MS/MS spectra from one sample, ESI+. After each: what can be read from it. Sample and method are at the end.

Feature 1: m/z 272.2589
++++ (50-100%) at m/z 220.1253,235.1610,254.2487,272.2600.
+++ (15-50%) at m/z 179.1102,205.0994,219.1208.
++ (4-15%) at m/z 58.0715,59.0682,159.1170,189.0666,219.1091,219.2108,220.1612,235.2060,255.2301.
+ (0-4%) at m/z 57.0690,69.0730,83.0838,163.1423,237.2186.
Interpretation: Ion C16H34NO2+, likely [M+H]+ of C16H33NO2; structure open. Some main peaks are unassigned, so the spectrum may be mixed. Elutes at 1.8 min.

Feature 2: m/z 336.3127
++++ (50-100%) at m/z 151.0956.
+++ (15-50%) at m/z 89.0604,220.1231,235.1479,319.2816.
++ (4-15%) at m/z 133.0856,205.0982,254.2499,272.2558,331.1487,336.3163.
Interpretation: [M+NH4]+ of C18H38O4; a weak lead is Triethylene Glycol Monododecyl Ether, CCCCCCCCCCCCOCCOCCOCCO or something close to it. Likely class: Organooxygen compounds. This scan alone may not settle the call. (p = 0.70). Elutes at 1.8 min.
Peak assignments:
  151.0956: C6H15O4+
  254.2499: C16H32NO+ (C2H10O3 lost)
Possible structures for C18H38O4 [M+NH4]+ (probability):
  0.70 Triethylene Glycol Monododecyl Ether, CCCCCCCCCCCCOCCOCCOCCO
  0.30 something else

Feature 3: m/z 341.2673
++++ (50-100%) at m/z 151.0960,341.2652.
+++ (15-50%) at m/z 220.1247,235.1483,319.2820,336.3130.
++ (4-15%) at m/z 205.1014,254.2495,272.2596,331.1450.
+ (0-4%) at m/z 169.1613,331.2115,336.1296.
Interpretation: Tentative composition C18H38NaO4+. Another ion of the same compound would help confirm this. Elutes at 1.8 min.

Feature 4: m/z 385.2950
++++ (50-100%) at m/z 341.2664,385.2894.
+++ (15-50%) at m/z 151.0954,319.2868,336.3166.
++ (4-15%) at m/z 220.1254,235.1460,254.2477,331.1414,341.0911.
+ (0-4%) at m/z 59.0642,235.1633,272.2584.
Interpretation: Candidate ion formulas, none certain: C22H41O5+ (35% of fragment height). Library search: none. Elutes at 1.8 min.

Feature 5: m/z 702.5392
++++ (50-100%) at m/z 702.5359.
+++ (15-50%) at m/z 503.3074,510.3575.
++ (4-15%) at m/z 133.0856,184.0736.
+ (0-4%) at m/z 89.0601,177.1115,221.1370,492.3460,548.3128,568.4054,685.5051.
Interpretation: Tentative composition C35H76NO12+. Elutes at 1.9 min.

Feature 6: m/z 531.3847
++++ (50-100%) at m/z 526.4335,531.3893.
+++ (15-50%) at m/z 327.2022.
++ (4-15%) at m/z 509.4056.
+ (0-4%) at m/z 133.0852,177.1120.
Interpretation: The ion is C27H56NaO8+. Another ion of the same compound would help confirm this. Elutes at 1.9 min.

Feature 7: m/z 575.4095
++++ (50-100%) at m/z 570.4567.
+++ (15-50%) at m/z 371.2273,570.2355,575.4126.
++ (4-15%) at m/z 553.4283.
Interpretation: Tentative composition C29H60NaO9+. Another ion of the same compound would help confirm this. Some main peaks are unassigned, so the spectrum may be mixed. Elutes at 2.0 min.

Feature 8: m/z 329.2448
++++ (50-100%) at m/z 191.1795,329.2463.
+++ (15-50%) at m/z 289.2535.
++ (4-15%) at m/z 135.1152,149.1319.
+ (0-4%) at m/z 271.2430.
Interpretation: Tentative composition C20H34NaO2+. (p = 0.57). Elutes at 2.0 min.
Peak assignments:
  149.1319: C11H17+
  191.1795: C14H23+
  289.2535: C20H33O+ (HNaO lost)
  329.2463: precursor

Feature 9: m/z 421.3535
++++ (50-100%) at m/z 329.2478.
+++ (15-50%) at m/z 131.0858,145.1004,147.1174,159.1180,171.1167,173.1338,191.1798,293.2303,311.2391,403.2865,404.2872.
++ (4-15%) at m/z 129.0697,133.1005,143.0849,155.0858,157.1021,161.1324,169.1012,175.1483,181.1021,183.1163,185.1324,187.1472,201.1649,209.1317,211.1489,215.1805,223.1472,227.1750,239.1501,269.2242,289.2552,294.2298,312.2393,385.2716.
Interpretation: By mass alone: 173.1338 C13H17+, 171.1167 C13H15+, 169.1012 C13H13+, 161.1324 C12H17+, 159.1180 C12H15+, 157.1021 C12H13+, 155.0858 C12H11+, 147.1174 C11H15+, 131.0858 C10H11+, 129.0697 C10H9+. No formula scored well. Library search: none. Elutes at 2.1 min.

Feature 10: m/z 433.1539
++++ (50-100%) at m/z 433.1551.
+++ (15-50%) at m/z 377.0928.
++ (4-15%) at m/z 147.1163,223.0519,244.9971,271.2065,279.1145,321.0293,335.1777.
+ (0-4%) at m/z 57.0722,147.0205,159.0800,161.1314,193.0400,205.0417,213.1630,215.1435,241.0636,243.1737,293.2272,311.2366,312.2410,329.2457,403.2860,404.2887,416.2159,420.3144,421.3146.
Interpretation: Precursor loses C4H8 to 377.0928, H3PO4 to 335.1777. Candidate ion formulas, none certain: C21H26N2O6P+ (74% of fragment height). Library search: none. Elutes at 2.1 min.

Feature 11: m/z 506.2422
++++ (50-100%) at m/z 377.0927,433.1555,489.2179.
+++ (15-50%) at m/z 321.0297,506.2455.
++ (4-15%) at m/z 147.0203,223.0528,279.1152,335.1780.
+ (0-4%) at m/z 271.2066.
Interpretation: Ion C23H42NO7P2+, likely [M+NH4]+ of C23H38O7P2; structure open. (p = 0.81). Elutes at 2.1 min.
Peak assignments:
  147.0203: C5H8O3P+
  279.1152: C15H20O3P+
  321.0297: C11H15O7P2+
  335.1780: C19H28O3P+
  377.0927: C15H23O7P2+
  433.1555: C19H31O7P2+ (C4H11N lost)
  489.2179: C23H39O7P2+ (NH3 lost)
  506.2455: precursor
Possible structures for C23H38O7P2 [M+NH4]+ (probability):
  0.18 CC(C)(C)c1cc(C(C)(C)C)c(OP2OCC3(CO2)COP(=O)(O)OC3)c(C(C)(C)C)c1 (in silico)
  0.82 something else

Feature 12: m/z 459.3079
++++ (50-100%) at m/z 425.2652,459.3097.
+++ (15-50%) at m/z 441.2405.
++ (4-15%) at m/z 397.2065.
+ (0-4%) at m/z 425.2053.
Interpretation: Ion C23H48KO6+, likely [M+K]+ of C23H48O6; structure open. Likely class: Organooxygen compounds. Another ion of the same compound would help confirm this. (p = 0.85). Elutes at 2.1 min.
Peak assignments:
  425.2652: C22H42KO5+ (CH6O lost)
  459.3097: precursor

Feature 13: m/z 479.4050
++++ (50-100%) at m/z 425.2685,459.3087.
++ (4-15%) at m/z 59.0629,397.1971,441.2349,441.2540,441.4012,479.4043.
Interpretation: The ion is C25H55N2O6+. Another ion of the same compound would help confirm this. Some main peaks are unassigned, so the spectrum may be mixed. Elutes at 2.1 min.

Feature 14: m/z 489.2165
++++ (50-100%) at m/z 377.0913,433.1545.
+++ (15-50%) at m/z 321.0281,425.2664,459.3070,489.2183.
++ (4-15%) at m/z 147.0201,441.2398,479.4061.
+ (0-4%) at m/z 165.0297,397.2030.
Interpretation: Tentative composition C23H39O7P2+. Another ion of the same compound would help confirm this. (p = 0.77). Elutes at 2.1 min.
Peak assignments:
  147.0201: C5H8O3P+
  321.0281: C11H15O7P2+
  377.0913: C15H23O7P2+
  433.1545: C19H31O7P2+ (C4H8 lost)
  489.2183: precursor

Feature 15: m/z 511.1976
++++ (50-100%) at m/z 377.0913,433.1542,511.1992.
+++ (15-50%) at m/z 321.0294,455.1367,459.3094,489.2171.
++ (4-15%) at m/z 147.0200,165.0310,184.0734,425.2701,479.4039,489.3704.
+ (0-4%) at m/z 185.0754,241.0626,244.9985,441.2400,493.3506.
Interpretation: Ion C23H38NaO7P2+, likely [M+Na]+ of C23H38O7P2; structure open. Another ion of the same compound would help confirm this. (p = 0.74). Elutes at 2.1 min.
Peak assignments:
  184.0734: C9H12O4+•
  321.0294: C11H15O7P2+
  455.1367: C19H30NaO7P2+ (C4H8 lost)
  511.1992: precursor

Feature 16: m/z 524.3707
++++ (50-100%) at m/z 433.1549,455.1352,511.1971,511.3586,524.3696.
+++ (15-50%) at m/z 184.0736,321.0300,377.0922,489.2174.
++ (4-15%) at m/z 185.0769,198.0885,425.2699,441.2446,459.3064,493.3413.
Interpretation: The ion is C26H55NO7P+. Some main peaks are unassigned, so the spectrum may be mixed. Elutes at 2.1 min.

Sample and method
Species: Mus musculus
Material: retinal tissue
Time: 1 year old
Genotype: wild type
Study: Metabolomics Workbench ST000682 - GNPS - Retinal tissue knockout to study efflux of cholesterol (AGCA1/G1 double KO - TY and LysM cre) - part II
